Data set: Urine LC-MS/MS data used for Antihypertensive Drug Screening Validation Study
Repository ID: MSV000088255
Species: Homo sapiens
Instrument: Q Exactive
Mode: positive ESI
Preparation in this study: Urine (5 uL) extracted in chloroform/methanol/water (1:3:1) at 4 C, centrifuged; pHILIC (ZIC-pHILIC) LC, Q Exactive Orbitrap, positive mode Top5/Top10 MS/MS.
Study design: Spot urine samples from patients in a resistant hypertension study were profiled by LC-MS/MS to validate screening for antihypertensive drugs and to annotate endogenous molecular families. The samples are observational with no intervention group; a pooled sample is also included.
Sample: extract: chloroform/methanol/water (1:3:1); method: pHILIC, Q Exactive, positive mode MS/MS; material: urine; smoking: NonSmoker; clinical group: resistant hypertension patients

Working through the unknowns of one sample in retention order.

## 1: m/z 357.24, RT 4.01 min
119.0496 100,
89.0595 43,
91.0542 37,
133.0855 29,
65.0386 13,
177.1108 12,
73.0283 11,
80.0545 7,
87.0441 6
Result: Small ions: 91.0542 C7H7+, 89.0595 C4H9O2+, 87.0441 C4H7O2+, 73.0283 C3H5O2+, 65.0386 C5H5+. No confident formula. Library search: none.

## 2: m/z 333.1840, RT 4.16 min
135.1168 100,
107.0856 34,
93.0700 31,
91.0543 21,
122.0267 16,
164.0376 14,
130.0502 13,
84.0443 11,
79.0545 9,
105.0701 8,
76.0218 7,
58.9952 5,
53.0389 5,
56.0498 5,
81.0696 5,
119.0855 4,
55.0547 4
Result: Small ions: 135.1168 C10H15+, 130.0502 C5H8NO3+, 107.0856 C8H11+, 105.0701 C8H9+, 93.0700 C7H9+, 91.0543 C7H7+, 84.0443 C4H6NO+, 79.0545 C6H7+, 53.0389 C4H5+. No confident formula. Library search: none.

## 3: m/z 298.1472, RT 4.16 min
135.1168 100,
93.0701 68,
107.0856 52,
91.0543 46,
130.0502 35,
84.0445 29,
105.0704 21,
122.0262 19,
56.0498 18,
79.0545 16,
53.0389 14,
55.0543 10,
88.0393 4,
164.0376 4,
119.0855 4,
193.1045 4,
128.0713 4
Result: Small ions: 135.1168 C10H15+, 130.0502 C5H8NO3+, 107.0856 C8H11+, 105.0704 C8H9+, 93.0701 C7H9+, 91.0543 C7H7+, 84.0445 C4H6NO+, 79.0545 C6H7+, 56.0498 C3H6N+, 55.0543 C4H7+, 53.0389 C4H5+. No confident formula. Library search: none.

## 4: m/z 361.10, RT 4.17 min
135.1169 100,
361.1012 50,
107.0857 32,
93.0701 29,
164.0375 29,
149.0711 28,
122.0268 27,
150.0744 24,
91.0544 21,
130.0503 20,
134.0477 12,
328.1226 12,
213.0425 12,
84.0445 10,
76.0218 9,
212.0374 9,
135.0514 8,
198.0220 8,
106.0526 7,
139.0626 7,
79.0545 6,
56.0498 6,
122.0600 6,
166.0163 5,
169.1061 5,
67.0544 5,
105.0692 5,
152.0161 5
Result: Small ions: 135.1169 C10H15+, 130.0503 C5H8NO3+, 122.0600 C7H8NO+, 107.0857 C8H11+, 93.0701 C7H9+, 91.0544 C7H7+, 84.0445 C4H6NO+, 79.0545 C6H7+, 56.0498 C3H6N+. No confident formula. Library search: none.

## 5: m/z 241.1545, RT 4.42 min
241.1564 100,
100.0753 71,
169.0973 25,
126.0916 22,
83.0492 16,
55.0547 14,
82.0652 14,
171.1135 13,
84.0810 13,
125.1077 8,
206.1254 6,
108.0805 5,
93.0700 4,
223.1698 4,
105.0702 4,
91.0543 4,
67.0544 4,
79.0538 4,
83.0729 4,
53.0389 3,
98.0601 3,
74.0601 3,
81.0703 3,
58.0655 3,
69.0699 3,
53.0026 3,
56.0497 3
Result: Small ions: 169.0973 C8H13N2O2+, 126.0916 C7H12NO+, 125.1077 C7H13N2+, 108.0805 C7H10N+, 105.0702 C8H9+, 93.0700 C7H9+, 91.0543 C7H7+, 84.0810 C5H10N+, 83.0492 C5H7O+, 82.0652 C5H8N+, 79.0538 C6H7+, 67.0544 C5H7+, 55.0547 C4H7+. No confident formula. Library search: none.

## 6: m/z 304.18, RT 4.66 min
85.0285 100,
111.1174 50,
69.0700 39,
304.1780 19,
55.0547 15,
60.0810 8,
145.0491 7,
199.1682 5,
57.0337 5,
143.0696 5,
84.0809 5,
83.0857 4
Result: Small ions: 111.1174 C8H15+, 85.0285 C4H5O2+, 69.0700 C5H9+, 60.0810 C3H10N+, 57.0337 C3H5O+, 55.0547 C4H7+. No confident formula. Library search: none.

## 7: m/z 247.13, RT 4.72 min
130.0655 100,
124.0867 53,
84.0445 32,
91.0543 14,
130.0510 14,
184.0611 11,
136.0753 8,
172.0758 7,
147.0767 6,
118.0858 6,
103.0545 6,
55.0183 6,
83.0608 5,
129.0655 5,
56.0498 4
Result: Small ions: 147.0767 C5H11N2O3+, 124.0867 C6H10N3+, 118.0858 C5H12NO2+, 91.0543 C7H7+, 84.0445 C4H6NO+, 83.0608 C4H7N2+, 55.0183 C3H3O+. No confident formula. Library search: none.

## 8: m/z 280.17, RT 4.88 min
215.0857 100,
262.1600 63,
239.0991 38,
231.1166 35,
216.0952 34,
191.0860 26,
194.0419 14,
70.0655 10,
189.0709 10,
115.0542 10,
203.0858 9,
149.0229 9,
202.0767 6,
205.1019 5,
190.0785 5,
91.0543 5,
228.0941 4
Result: Small ions: 115.0542 C9H7+, 70.0655 C4H8N+. No confident formula. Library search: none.

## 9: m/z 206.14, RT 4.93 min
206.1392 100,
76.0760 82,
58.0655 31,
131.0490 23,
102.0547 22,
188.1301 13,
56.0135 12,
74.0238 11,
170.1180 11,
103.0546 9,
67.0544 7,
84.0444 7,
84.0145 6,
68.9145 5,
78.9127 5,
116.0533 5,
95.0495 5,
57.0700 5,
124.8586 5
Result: Small ions: 102.0547 C4H8NO2+, 76.0760 C3H10NO+, 74.0238 C2H4NO2+, 58.0655 C3H8N+, 57.0700 C4H9+. No confident formula. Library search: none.

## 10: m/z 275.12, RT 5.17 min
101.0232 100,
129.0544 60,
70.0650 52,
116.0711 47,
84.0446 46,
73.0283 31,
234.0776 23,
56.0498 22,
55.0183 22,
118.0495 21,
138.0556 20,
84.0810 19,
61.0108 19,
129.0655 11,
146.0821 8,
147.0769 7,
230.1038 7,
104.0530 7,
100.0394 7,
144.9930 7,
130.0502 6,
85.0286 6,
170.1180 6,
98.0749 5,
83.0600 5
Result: Small ions: 147.0769 C5H11N2O3+, 118.0495 C4H8NO3+, 116.0711 C5H10NO2+, 84.0810 C5H10N+, 84.0446 C4H6NO+, 73.0283 C3H5O2+, 70.0650 C4H8N+, 56.0498 C3H6N+, 55.0183 C3H3O+. No confident formula. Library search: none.

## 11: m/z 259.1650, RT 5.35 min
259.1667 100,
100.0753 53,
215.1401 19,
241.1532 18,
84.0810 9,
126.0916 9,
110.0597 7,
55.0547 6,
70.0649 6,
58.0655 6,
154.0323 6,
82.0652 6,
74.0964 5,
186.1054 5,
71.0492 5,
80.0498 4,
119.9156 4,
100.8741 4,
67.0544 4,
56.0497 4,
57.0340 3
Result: Small ions: 126.0916 C7H12NO+, 84.0810 C5H10N+, 82.0652 C5H8N+, 80.0498 C5H6N+, 74.0964 C4H12N+, 71.0492 C4H7O+, 70.0649 C4H8N+, 67.0544 C5H7+, 58.0655 C3H8N+, 57.0340 C3H5O+, 56.0497 C3H6N+, 55.0547 C4H7+. No confident formula. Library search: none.

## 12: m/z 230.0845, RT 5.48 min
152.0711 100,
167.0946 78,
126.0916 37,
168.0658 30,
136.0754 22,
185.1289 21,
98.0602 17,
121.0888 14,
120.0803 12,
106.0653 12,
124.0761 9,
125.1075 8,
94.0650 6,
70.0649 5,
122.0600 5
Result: Small ions: 168.0658 C8H10NO3+, 152.0711 C8H10NO2+, 126.0916 C7H12NO+, 124.0761 C7H10NO+, 120.0803 C8H10N+, 106.0653 C7H8N+, 98.0602 C5H8NO+, 94.0650 C6H8N+, 70.0649 C4H8N+. No confident formula. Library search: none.

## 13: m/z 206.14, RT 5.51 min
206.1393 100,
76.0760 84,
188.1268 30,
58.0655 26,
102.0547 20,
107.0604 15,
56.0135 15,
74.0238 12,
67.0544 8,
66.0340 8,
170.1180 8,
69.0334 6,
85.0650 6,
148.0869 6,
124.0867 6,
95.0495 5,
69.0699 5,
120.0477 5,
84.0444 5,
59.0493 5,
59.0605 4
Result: Small ions: 148.0869 C8H10N3+, 124.0867 C6H10N3+, 107.0604 C6H7N2+, 102.0547 C4H8NO2+, 85.0650 C5H9O+, 76.0760 C3H10NO+, 74.0238 C2H4NO2+, 69.0699 C5H9+, 59.0493 C3H7O+, 58.0655 C3H8N+. No confident formula. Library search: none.

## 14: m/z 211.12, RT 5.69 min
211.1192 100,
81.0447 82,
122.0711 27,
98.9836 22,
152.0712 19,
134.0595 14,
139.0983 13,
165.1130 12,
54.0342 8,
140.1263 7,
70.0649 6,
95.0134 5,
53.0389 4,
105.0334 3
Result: Small ions: 152.0712 C8H10NO2+, 122.0711 C6H8N3+, 81.0447 C4H5N2+, 70.0649 C4H8N+, 54.0342 C3H4N+. No confident formula. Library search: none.

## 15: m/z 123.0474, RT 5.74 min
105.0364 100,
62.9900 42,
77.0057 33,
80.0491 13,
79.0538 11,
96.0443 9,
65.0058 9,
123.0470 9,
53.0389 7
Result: No confident formula. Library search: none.

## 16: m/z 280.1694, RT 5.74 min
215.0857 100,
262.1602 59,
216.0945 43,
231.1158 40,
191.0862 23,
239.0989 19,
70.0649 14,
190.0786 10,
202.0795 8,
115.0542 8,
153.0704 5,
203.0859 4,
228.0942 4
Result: Small ions: 153.0704 C12H9+, 115.0542 C9H7+, 70.0649 C4H8N+. No confident formula. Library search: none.

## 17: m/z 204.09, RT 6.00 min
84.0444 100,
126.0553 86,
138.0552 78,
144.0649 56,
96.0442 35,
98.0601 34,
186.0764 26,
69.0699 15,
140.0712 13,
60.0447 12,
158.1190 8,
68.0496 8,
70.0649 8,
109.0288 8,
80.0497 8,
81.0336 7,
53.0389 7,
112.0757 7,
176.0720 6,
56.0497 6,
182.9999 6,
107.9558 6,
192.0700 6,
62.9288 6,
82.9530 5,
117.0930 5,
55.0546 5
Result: Small ions: 138.0552 C7H8NO2+, 112.0757 C6H10NO+, 98.0601 C5H8NO+, 96.0442 C5H6NO+, 84.0444 C4H6NO+, 81.0336 C5H5O+, 80.0497 C5H6N+, 70.0649 C4H8N+, 69.0699 C5H9+, 68.0496 C4H6N+, 60.0447 C2H6NO+, 56.0497 C3H6N+, 53.0389 C4H5+. No confident formula. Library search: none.

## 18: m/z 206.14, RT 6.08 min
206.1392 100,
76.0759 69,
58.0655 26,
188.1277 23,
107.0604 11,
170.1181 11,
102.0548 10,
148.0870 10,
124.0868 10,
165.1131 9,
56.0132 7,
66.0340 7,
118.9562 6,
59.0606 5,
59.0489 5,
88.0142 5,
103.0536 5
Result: Small ions: 148.0870 C8H10N3+, 124.0868 C6H10N3+, 107.0604 C6H7N2+, 102.0548 C4H8NO2+, 76.0759 C3H10NO+, 59.0606 C2H7N2+, 59.0489 C3H7O+, 58.0655 C3H8N+. No confident formula. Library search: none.

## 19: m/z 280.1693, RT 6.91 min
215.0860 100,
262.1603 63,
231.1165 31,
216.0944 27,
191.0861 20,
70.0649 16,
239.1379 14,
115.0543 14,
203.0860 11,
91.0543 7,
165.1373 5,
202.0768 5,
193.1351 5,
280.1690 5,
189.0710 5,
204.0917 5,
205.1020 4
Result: Small ions: 115.0543 C9H7+, 91.0543 C7H7+, 70.0649 C4H8N+. No confident formula. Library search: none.
